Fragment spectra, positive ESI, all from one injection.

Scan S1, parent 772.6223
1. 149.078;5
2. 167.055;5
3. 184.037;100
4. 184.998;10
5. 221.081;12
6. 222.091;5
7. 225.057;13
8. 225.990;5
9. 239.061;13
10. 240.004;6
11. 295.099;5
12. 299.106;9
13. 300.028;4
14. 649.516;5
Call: Best ion formula, uncertain: C44H87NO7P+. Elutes at 32.6 min.
Annotated peaks: m/z 649.516 C36H74O7P+; m/z 222.091 C15H12NO+; m/z 221.081 C12H13O4+; m/z 184.037 C4H11NO5P+

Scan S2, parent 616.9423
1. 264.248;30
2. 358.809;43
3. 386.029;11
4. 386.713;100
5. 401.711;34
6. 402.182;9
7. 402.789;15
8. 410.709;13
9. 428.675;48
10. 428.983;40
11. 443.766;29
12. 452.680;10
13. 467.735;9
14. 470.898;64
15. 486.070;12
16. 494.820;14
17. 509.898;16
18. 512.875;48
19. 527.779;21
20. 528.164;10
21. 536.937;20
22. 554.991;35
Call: Likely inorganic or metal-containing ion. Elutes at 32.6 min.

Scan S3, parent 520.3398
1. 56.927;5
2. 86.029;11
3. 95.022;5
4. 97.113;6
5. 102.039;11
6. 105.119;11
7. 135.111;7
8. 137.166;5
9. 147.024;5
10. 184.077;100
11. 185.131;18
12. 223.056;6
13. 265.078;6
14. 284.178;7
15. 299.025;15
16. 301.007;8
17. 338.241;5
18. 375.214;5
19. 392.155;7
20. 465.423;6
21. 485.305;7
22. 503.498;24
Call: Best ion formula, uncertain: C26H51NO7P+. Elutes at 32.6 min.

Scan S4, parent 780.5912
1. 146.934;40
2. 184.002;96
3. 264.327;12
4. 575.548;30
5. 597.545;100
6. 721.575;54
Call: Best ion formula, uncertain: C45H83NO7P+. This scan alone may not settle the call. Elutes at 32.6 min.

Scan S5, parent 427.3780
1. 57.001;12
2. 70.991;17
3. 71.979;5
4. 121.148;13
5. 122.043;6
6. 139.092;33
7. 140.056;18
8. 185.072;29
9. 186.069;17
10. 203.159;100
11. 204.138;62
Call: Best ion formula, uncertain: C26H51O4+. This scan alone may not settle the call. Some main peaks are unassigned, so the spectrum may be mixed. Elutes at 32.6 min.

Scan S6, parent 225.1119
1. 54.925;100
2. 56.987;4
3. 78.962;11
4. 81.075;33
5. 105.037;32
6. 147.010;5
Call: The ion is C12H17O4+. This scan alone may not settle the call. Some main peaks are unassigned, so the spectrum may be mixed. Elutes at 32.6 min.

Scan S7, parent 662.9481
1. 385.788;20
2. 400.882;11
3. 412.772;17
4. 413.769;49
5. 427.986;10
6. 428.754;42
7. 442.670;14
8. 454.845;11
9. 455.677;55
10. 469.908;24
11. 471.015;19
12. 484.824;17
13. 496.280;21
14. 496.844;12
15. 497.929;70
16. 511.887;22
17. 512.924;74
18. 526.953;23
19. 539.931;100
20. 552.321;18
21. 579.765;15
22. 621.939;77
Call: Likely inorganic or metal-containing ion. Elutes at 32.6 min.

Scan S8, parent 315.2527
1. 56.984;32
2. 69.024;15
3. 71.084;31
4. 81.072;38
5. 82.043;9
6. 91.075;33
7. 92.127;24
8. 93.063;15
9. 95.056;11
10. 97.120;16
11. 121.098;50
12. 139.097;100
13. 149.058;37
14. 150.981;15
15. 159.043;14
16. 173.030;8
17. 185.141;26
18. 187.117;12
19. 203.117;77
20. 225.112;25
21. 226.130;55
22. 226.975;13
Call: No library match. Formula: undetermined. Elutes at 32.6 min.

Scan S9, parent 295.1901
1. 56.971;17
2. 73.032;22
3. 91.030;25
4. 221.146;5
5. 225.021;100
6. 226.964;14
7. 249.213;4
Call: Likely siloxane background ion. This scan alone may not settle the call. Elutes at 32.6 min.

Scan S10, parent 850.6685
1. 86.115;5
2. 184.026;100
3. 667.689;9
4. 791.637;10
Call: Tentatively the lipid PC O-40:2 (C48H94NO7P, [M+Na]+). Another ion of the same compound would help confirm this. Elutes at 32.6 min.

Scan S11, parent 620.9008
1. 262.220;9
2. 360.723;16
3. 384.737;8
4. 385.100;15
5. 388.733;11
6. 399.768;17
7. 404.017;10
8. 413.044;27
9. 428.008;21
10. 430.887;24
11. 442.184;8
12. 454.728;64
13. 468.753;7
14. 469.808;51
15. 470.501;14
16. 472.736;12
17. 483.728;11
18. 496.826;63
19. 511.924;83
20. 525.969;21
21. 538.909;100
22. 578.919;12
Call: Likely inorganic or metal-containing ion. Elutes at 32.6 min.

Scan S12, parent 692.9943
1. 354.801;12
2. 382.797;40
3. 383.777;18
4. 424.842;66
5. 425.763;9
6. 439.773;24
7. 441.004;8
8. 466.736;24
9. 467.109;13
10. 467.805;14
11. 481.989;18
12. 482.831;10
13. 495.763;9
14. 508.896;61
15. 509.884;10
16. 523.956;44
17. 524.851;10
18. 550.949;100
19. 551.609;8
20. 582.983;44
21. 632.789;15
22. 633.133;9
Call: Likely inorganic or metal-containing ion. Elutes at 32.6 min.

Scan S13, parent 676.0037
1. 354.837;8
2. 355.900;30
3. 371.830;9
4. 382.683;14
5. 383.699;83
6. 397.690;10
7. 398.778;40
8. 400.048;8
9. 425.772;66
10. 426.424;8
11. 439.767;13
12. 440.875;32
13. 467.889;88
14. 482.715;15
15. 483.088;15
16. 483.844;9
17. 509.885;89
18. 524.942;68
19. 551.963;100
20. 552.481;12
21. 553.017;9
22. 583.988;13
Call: Likely inorganic or metal-containing ion. Elutes at 32.6 min.

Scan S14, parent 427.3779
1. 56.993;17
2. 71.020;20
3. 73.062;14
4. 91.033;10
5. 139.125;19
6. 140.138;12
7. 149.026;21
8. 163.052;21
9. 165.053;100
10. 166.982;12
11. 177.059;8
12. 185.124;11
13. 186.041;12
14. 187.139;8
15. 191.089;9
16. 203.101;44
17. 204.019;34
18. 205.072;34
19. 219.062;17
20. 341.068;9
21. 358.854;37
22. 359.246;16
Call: Best ion formula, uncertain: C26H51O4+. This scan alone may not settle the call. Some main peaks are unassigned, so the spectrum may be mixed. Elutes at 32.6 min.

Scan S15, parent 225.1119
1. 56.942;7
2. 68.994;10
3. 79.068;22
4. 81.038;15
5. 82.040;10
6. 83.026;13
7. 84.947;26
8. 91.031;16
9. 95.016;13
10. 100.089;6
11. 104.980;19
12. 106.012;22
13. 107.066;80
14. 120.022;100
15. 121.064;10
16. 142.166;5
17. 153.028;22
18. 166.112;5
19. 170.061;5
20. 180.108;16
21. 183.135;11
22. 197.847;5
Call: The ion is C12H17O4+. This scan alone may not settle the call. Some main peaks are unassigned, so the spectrum may be mixed. Elutes at 32.6 min.

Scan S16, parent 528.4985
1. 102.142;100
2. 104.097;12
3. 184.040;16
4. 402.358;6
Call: Best ion formula, uncertain: C32H66NO4+. Some main peaks are unassigned, so the spectrum may be mixed. Elutes at 32.6 min.

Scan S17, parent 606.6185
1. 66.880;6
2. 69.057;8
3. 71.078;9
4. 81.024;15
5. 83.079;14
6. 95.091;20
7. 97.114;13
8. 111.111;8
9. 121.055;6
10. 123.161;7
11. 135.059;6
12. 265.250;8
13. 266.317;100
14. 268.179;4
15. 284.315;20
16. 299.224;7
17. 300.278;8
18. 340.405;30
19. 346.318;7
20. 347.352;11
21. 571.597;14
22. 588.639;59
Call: Best ion formula, uncertain: C40H80NO2+. Elutes at 32.6 min.

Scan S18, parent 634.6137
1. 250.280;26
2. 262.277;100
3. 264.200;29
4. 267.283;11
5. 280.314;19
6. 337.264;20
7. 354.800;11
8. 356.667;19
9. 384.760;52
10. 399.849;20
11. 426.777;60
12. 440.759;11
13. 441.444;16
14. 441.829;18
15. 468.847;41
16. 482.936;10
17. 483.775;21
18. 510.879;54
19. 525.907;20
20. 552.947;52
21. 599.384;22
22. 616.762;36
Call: Likely inorganic or metal-containing ion. Elutes at 32.6 min.

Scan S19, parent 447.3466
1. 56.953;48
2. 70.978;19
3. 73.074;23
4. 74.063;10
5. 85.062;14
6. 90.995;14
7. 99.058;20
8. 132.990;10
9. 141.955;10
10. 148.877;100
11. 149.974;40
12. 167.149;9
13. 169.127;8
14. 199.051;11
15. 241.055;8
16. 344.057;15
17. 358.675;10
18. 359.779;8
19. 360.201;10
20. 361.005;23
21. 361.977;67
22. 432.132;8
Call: Best ion formula, uncertain: C28H47O4+. Some main peaks are unassigned, so the spectrum may be mixed. Elutes at 32.6 min.

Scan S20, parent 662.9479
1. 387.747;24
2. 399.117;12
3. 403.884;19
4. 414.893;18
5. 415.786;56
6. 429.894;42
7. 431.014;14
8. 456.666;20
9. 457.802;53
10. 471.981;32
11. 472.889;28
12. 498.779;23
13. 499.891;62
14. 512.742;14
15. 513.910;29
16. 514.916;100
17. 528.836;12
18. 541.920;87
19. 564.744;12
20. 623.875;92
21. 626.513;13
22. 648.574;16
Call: Likely inorganic or metal-containing ion. Elutes at 32.6 min.

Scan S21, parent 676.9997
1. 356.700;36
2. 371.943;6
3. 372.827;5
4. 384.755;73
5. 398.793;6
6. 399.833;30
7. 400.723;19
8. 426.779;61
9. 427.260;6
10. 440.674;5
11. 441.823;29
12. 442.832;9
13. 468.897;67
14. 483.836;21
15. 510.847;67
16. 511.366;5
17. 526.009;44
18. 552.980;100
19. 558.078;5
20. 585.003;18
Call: Likely inorganic or metal-containing ion. Elutes at 32.6 min.

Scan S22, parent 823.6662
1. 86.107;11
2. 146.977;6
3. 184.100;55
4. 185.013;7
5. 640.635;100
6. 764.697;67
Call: Probably SM 41:1;O2, C46H93N2O6P, as [M+Na]+. This scan alone may not settle the call. Elutes at 32.6 min.

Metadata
Sample origin: Homo sapiens
MS platform: Orbitrap Eclipse
Run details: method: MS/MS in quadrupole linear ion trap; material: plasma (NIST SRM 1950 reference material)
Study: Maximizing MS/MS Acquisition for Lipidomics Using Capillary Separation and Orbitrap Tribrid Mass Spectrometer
Keywords: lipidomics, nanoLC, tribrid instrument
